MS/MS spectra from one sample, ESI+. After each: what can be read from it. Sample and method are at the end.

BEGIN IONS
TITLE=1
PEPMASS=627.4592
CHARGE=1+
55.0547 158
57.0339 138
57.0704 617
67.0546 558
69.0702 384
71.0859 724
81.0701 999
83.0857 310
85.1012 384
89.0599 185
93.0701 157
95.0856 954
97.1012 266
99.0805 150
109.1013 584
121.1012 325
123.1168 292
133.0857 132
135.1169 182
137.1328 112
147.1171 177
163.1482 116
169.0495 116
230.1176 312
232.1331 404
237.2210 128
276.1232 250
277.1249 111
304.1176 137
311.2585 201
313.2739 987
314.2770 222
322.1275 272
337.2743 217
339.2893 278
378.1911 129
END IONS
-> Ion formula probably C34H63N2O8+. This spectrum alone may not be enough to confirm it. Eluted at 408 s.
Annotated peaks: 339.2893: C21H39O3+ | 337.2743: C21H37O3+ | 313.2739: C19H37O3+ | 311.2585: C19H35O3+ | 304.1176: C16H18NO5+ | 276.1232: C15H18NO4+ | 237.2210: C16H29O+ | 232.1331: C14H18NO2+ | 230.1176: C14H16NO2+ | 169.0495: C8H9O4+ | 163.1482: C12H19+ | 147.1171: C11H15+ | 137.1328: C10H17+ | 135.1169: C10H15+ | 123.1168: C9H15+ | 121.1012: C9H13+ | 109.1013: C8H13+ | 99.0805: C6H11O+ | 97.1012: C7H13+ | 95.0856: C7H11+ | 93.0701: C7H9+ | 85.1012: C6H13+ | 83.0857: C6H11+ | 81.0701: C6H9+ | 71.0859: C5H11+ | 69.0702: C5H9+ | 67.0546: C5H7+ | 57.0704: C4H9+ | 57.0339: C3H5O+ | 55.0547: C4H7+

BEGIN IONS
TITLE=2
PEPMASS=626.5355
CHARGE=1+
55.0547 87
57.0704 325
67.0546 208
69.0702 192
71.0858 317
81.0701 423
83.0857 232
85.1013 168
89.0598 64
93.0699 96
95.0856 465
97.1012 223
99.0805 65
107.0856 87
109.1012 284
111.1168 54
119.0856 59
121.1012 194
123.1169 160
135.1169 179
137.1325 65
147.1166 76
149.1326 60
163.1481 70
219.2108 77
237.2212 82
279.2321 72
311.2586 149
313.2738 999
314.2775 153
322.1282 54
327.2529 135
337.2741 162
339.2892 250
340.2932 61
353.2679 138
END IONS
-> C37H72NO6+; most likely C37H68O6 as [M+NH4]+. No structure assigned. Eluted at 410 s.
Annotated peaks: 353.2679: C21H37O4+ | 339.2892: C21H39O3+ | 337.2741: C21H37O3+ | 327.2529: C19H35O4+ | 313.2738: C19H37O3+ | 311.2586: C19H35O3+ | 279.2321: C18H31O2+ | 237.2212: C16H29O+ | 219.2108: C16H27+ | 163.1481: C12H19+ | 149.1326: C11H17+ | 147.1166: C11H15+ | 137.1325: C10H17+ | 135.1169: C10H15+ | 123.1169: C9H15+ | 121.1012: C9H13+ | 119.0856: C9H11+ | 111.1168: C8H15+ | 109.1012: C8H13+ | 107.0856: C8H11+ | 99.0805: C6H11O+ | 97.1012: C7H13+ | 95.0856: C7H11+ | 93.0699: C7H9+ | 85.1013: C6H13+ | 83.0857: C6H11+ | 81.0701: C6H9+ | 71.0858: C5H11+ | 69.0702: C5H9+ | 67.0546: C5H7+ | 57.0704: C4H9+ | 55.0547: C4H7+

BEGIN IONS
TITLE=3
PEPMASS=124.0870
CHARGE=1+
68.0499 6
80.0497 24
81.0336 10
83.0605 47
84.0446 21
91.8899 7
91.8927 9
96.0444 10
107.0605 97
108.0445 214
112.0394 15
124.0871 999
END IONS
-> C6H10N3+; most likely C6H9N3 as [M+H]+. No structure assigned. Eluted at 408 s.

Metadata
Species: Homo sapiens
Acquired on: Q Exactive
Study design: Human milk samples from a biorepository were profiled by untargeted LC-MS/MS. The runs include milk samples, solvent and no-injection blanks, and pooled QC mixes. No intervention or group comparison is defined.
Run details: material: human milk
Accession: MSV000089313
